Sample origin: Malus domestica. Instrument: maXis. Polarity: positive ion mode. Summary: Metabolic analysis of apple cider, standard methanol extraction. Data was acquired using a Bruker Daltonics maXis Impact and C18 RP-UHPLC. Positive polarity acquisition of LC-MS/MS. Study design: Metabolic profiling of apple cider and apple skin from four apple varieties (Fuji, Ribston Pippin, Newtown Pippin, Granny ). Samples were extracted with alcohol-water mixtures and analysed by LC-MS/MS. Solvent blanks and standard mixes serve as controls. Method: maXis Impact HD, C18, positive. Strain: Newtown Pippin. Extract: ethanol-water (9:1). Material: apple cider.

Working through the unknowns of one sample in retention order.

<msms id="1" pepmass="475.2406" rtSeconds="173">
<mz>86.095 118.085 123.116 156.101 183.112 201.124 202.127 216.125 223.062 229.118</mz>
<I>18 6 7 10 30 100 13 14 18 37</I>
<ann>"" "" "C9H15+" "C8H14NO2+" "C9H15N2O2+" "C9H17N2O3+" "" "C13H16N2O+•" "C14H9NO2+•" "C10H17N2O4+"</ann>
</msms>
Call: Likely formula C20H34N4O9 ([M+H]+, ion C20H35N4O9+). Likely class: Polypeptides. (p = 0.88)

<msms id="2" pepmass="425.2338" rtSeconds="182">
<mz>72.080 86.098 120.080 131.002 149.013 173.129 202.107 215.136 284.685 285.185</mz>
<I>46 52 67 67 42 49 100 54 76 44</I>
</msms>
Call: Fragments with one fitting formula: 120.080 C8H10N+. Commonly read as 120.080 (phenylalanine immonium), though other structures fit. Formula: undetermined. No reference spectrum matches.

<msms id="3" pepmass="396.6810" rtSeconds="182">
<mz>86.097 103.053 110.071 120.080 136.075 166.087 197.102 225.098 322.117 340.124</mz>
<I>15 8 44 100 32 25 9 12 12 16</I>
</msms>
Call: Fragments with one fitting formula: 120.080 C8H10N+, 110.071 C5H8N3+, 103.053 C8H7+, 86.097 C5H12N+. Commonly read as 120.080 (phenylalanine immonium), 110.071 (histidine immonium), 86.097 (leucine or isoleucine immonium), though other structures fit. Formula: undetermined. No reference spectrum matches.

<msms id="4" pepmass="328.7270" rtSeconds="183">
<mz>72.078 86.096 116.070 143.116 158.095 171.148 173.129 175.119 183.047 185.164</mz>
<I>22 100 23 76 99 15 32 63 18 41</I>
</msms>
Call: Fragments with one fitting formula: 86.096 C5H12N+. Commonly read as 86.096 (leucine or isoleucine immonium), though other structures fit. Formula: undetermined. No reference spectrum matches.

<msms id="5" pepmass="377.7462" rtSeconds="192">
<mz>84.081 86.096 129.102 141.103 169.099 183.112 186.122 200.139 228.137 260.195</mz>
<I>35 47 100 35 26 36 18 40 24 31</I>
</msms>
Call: Fragments with one fitting formula: 129.102 C6H13N2O+, 86.096 C5H12N+, 84.081 C5H10N+. Commonly read as 86.096 (leucine or isoleucine immonium), 84.081 (lysine or pipecolate immonium), though other structures fit. Formula: undetermined. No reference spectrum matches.

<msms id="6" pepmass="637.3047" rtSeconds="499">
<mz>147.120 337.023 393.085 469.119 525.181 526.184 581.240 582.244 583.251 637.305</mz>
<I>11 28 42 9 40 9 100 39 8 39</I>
<ann>"" "C11H15O8P2+" "C15H23O8P2+" "C21H27O8P2+" "C25H35O8P2+" "" "C29H43O8P2+ loss of C4H8" "" "" "C33H51O8P2+ (precursor)"</ann>
</msms>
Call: Best ion formula, uncertain: C33H51O8P2+. (p = 0.58).
Possible structures for C33H50O8P2 [M+H]+ (probability): CC(C)(C)c1ccc(OP2(=O)OCC3(CO2)COP(=O)(Oc2ccc(C(C)(C)C)cc2C(C)(C)C)OC3)c(C(C)(C)C)c1 0.47; other 0.53
